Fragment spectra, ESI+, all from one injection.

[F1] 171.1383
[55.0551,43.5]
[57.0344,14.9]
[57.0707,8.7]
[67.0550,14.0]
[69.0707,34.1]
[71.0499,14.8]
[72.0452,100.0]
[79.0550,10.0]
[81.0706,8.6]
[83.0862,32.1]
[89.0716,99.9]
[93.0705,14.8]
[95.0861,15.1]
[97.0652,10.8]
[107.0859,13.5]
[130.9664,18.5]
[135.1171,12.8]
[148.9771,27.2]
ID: Ion C10H19O2+, likely [M+H]+ of C10H18O2; structure open. Eluted at 10 s.

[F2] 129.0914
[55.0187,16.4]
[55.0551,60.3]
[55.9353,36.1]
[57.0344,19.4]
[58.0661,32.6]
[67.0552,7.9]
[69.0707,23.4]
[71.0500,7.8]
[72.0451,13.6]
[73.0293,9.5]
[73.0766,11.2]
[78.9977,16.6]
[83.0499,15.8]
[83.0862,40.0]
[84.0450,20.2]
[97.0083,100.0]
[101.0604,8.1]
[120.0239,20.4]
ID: Ion C7H13O2+, likely [M+H]+ of C7H12O2; structure open. Eluted at 11 s.

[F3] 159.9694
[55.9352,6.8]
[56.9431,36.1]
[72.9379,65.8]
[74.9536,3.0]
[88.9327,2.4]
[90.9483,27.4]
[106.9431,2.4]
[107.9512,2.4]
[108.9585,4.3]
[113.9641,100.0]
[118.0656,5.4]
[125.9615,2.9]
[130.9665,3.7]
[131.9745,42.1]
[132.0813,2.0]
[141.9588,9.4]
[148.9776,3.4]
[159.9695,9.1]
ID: Reads as inorganic or metal-containing ion. (p = 0.80). Eluted at 11 s.

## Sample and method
Organism or sample type: Mus musculus domesticus
MS platform: Q Exactive
Material: serum
Project: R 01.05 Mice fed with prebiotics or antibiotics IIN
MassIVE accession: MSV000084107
